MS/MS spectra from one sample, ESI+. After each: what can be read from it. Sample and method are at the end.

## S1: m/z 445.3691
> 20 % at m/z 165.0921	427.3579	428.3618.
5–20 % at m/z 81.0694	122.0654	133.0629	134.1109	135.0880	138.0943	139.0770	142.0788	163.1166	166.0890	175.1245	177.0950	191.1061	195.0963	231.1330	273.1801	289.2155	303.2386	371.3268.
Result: Best ion formula, uncertain: C29H49O3+. A better scan would help confirm this. Retention 403 s.

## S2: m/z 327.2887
> 20 % at m/z 83.0831	95.0849 [C7H11+]	97.0995	109.0993	141.1268 [C9H17O+ (C11H22O2 lost)]	142.1311	245.2275	253.2554	281.2470 [C18H33O2+ (C2H6O lost)]	299.2583 [C18H35O3+ (C2H4 lost)].
5–20 % at m/z 81.0683	93.0698 [C7H9+]	111.1172 [C8H15+]	147.1164 [C11H15+ (C9H24O3 lost)]	177.1633 [C13H21+ (C7H18O3 lost)]	235.2453	246.2283	254.2530	263.2351 [C18H31O+ (C2H8O2 lost)]	282.2619	284.2863	300.2595.
Result: Best ion formula, uncertain: C20H39O3+. A better scan would help confirm this. Retention 423 s.

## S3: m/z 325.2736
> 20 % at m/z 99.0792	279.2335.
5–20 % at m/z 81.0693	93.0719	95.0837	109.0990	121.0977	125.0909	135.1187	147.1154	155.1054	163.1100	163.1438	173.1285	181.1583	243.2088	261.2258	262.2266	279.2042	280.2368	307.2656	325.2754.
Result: Best ion formula, uncertain: C20H37O3+. A better scan would help confirm this. Retention 409 s.

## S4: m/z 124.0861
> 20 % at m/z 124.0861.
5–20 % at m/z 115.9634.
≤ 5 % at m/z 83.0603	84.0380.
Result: Ion formula C6H10N3+; adduct and structure open. A better scan would help confirm this. Retention 444 s.

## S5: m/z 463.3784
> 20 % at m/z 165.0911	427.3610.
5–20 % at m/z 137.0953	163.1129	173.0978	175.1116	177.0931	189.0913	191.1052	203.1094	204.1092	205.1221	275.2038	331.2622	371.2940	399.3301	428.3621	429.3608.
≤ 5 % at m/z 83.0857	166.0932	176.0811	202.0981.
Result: Ion formula C29H51O4+; adduct and structure open. A better scan would help confirm this. Retention 403 s.

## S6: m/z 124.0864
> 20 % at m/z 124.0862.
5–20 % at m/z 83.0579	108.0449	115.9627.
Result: Best ion formula, uncertain: C6H10N3+. A better scan would help confirm this. Retention 431 s.

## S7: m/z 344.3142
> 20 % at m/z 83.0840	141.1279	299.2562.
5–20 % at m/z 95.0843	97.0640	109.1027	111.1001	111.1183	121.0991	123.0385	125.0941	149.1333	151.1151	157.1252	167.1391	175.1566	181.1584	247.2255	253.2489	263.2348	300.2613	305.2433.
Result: Best ion formula, uncertain: C20H42NO3+. Retention 425 s.

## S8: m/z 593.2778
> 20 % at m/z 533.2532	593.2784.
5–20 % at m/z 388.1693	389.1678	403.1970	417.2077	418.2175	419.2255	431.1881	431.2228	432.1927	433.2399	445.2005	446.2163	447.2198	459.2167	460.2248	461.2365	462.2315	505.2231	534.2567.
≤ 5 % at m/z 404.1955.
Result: Mass differences fit C2H4O2 to 533.2532, C5H8O4 to 461.2365, C6H10O4 to 447.2198, C6H10O5 to 431.2228. Retention 405 s.

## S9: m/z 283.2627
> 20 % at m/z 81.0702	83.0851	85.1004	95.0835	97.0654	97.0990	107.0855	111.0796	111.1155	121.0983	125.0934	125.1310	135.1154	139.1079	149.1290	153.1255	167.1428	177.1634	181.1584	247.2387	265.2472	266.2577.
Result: Ion formula C18H35O2+; adduct and structure open. A better scan would help confirm this. Retention 420 s.

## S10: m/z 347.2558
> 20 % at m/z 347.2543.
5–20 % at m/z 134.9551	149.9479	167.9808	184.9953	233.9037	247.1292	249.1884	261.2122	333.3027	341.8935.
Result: Best ion formula, uncertain: C22H35O3+. A better scan would help confirm this. Retention 407 s.

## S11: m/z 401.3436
> 20 % at m/z 137.0589 [C8H9O2+]	177.0893 [C11H13O2+].
5–20 % at m/z 109.0625	121.0629	138.0618	149.0946 [C10H13O+]	151.0740 [C9H11O2+]	163.0738 [C10H11O2+]	191.1065 [C12H15O2+].
≤ 5 % at m/z 83.0902	110.9754	111.1153	125.1484	149.0611	153.0670	165.0987	261.1902.
Result: Ion C27H45O2+, likely [M+H]+ of C27H44O2; structure open. A better scan would help confirm this. Retention 409 s.
Possible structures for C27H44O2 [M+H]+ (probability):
2,8-dimethyl-2-(4,8,12-trimethyltridecyl)chromen-6-ol, Cc1cc(O)cc2c1OC(C)(CCCC(C)CCCC(C)CCCC(C)C)C=C2 (0.17)
CC(=CCCC(C)CCCC1(C)CCc2cc(O)cc(C)c2O1)CCCC(C)C (0.08)
CC(=CCCC1(C)CCc2cc(O)cc(C)c2O1)CCCC(C)CCCC(C)C (0.07)
CC(C)=CCCC(C)CCCC(C)CCCC1(C)CCc2cc(O)cc(C)c2O1 (0.04)
not listed (0.64)

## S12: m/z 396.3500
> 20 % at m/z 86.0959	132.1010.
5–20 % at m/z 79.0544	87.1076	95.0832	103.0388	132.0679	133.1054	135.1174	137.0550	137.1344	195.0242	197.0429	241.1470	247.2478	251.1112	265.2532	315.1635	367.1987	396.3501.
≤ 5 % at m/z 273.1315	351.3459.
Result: Low-mass fragments fit 103.0388 C4H7O3+, 86.0959 C5H12N+, 79.0544 C6H7+. Commonly read as 86.0959 (leucine or isoleucine immonium), though other structures fit. Retention 418 s.

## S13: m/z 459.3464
> 20 % at m/z 165.0911 [C10H13O2+]	205.1202 [C13H17O2+]	413.3394 [C28H45O2+ (CH2O2 lost)].
5–20 % at m/z 149.0979	166.0921	175.1126	203.1011	207.2119	414.3461	441.3355 [C29H45O3+ (H2O lost)]	459.3489 [C29H47O4+ (precursor)].
≤ 5 % at m/z 111.1167	113.1393	122.0699	161.0936	164.0824	213.1357	219.1345	231.1302	395.3273 [C28H43O+ (CH2O2 + H2O lost)]	442.3463	443.3461.
Result: Ion formula C29H47O4+; adduct and structure open. A better scan would help confirm this. Retention 427 s.

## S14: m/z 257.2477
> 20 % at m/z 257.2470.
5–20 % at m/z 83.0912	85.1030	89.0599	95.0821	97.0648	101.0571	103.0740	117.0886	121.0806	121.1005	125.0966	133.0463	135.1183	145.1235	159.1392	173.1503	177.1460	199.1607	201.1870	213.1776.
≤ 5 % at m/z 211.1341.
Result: Ion formula C16H33O2+; adduct and structure open. Retention 413 s.

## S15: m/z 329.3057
> 20 % at m/z 247.2424 [C18H31+ (C2H10O3 lost)]	265.2526 [C18H33O+ (C2H8O2 lost)]	311.2954	312.2992.
5–20 % at m/z 81.0687 [C6H9+]	83.0853 [C6H11+]	95.0849 [C7H11+]	97.1003 [C7H13+]	107.0842 [C8H11+]	109.1005 [C8H13+]	111.0797 [C7H11O+]	111.1162 [C8H15+]	121.1008 [C9H13+]	135.1166 [C10H15+ (C10H26O3 lost)]	149.1324 [C11H17+ (C9H24O3 lost)]	163.1478 [C12H19+ (C8H22O3 lost)]	177.1644	185.1522 [C11H21O2+ (C9H20O lost)]	191.1790	248.2456	266.2553.
≤ 5 % at m/z 85.1001 [C6H13+].
Result: Ion C20H41O3+, likely [M+H]+ of C20H40O3; structure open. Class: Fatty Acyls. Retention 415 s.
Possible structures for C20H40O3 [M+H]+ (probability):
ethyl 12-hydroxyoctadecanoate, CCCCCCC(O)CCCCCCCCCCC(=O)OCC (0.09)
ethyl 10-hydroxyoctadecanoate, CCCCCCCCC(O)CCCCCCCCC(=O)OCC (0.07)
ethyl 9-hydroxyoctadecanoate, CCCCCCCCCC(O)CCCCCCCC(=O)OCC (0.06)
not listed (0.78)

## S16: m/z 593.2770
> 20 % at m/z 593.2759 [C35H37N4O5+ (precursor)].
5–20 % at m/z 402.1870 [C20H26N4O5+•]	417.1744	417.2087 [C30H27NO+•]	418.2177 [C21H30N4O5+•]	419.1866	419.2202	431.1862	432.1943 [C30H26NO2+ (C5H11N3O3 lost)]	433.2369	445.2032 [C29H25N4O+ (C6H12O4 lost)]	446.2027	447.2151	460.2242 [C32H30NO2+ (C3H7N3O3 lost)]	461.2331 [C30H29N4O+ (C5H8O4 lost)]	473.2262 [C28H31N3O4+•]	492.2514 [C33H34NO3+ (C2H3N3O2 lost)]	506.2344	533.2530 [C33H33N4O3+ (C2H4O2 lost)]	534.2602.
≤ 5 % at m/z 387.1603	432.2359.
Result: Best ion formula, uncertain: C35H37N4O5+. A better scan would help confirm this. Retention 406 s.

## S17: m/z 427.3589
> 20 % at m/z 165.0901 [C10H13O2+].
5–20 % at m/z 81.0648	93.0689 [C7H9+]	107.0870	109.1006 [C8H13+]	121.1031	127.1022	133.0907	133.9769	149.0952 [C10H13O+]	166.0927	175.1355	181.0836	186.1101	187.1090	191.1076	203.1029	205.1235	256.2032	273.1815	359.2929 [C24H39O2+ (C5H8 lost)]	427.3566 [C29H47O2+ (precursor)].
Result: Ion formula C29H47O2+; adduct and structure open. A better scan would help confirm this. Retention 404 s.

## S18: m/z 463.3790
> 20 % at m/z 165.0912 [C10H13O2+]	177.0934	427.3583.
5–20 % at m/z 83.0850 [C6H11+]	95.0877	97.1005 [C7H13+]	123.1185	137.0942	139.1474 [C10H19+]	159.1125	163.1126	166.0925	176.0837	187.1115 [C13H15O+]	191.1070 [C12H15O2+]	203.1068 [C13H15O2+]	203.1429 [C14H19O+]	205.1230	219.1383 [C14H19O2+]	345.2762 [C23H37O2+ (C6H14O2 lost)]	399.3258 [C27H43O2+ (C2H8O2 lost)]	428.3597.
Result: Best ion formula, uncertain: C29H51O4+. Retention 404 s.
Possible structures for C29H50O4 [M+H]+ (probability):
Cc1c(C)c2c(c(C)c1O)CCC(C)(CCCC(C)CC(O)CC(C)CCCC(C)(C)O)O2 (0.12)
not listed (0.88)

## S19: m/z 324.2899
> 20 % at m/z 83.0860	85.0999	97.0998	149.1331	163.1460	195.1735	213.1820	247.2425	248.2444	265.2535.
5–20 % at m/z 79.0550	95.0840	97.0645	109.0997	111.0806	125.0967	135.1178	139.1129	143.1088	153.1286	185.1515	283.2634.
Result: Ion formula C20H38NO2+; adduct and structure open. A better scan would help confirm this. Retention 421 s.

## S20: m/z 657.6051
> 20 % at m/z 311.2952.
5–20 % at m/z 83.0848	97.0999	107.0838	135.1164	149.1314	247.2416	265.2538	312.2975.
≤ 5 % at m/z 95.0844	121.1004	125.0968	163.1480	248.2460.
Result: Low-mass fragments fit 149.1314 C11H17+, 135.1164 C10H15+, 97.0999 C7H13+, 83.0848 C6H11+. Retention 415 s.

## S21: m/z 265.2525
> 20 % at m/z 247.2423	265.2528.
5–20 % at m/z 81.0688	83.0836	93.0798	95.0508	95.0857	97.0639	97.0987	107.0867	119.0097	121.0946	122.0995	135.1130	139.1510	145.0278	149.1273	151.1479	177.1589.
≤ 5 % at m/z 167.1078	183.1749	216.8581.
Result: Ion formula C18H33O+; adduct and structure open. Possibly formed in the source. Retention 422 s.

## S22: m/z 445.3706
> 20 % at m/z 165.0907 [C10H13O2+]	427.3588	428.3643 [C29H48O2+•].
5–20 % at m/z 83.0863	163.1119 [C11H15O+]	164.0821	166.0947	177.0938	191.1049 [C12H15O2+]	203.1028	205.1215 [C13H17O2+]	231.1380 [C15H19O2+]	399.3351	429.3716	430.3731.
≤ 5 % at m/z 81.0693 [C6H9+]	97.0934	149.0952	179.1105	247.1687	345.2784	371.2917 [C25H39O2+ (C4H10O lost)].
Result: Ion C29H49O3+, likely [M+H]+ of C29H48O3; structure open. Retention 447 s.
Possible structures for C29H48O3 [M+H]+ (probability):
Cc1c(C)c2c(c(C)c1O)CC(=O)C(C)(CCCC(C)CCCC(C)CCCC(C)C)O2 (0.17)
Cc1c(C)c2c(c(C)c1O)CCC(C)(CCCC(C)CCCC(C)CCCC1(C)CO1)O2 (in silico) (0.06)
not listed (0.77)

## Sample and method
Organism: Homo sapiens
Instrument: maXis
Study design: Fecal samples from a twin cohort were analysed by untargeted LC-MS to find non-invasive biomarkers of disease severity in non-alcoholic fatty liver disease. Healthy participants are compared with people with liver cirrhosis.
Run details: method: reverse phase C18, ESI positive, maXis II; clinical group: healthy; material: feces; extract: methanol-water (1:1)
Data set: twin study
Tags: fecal, NAFLD, twins
MassIVE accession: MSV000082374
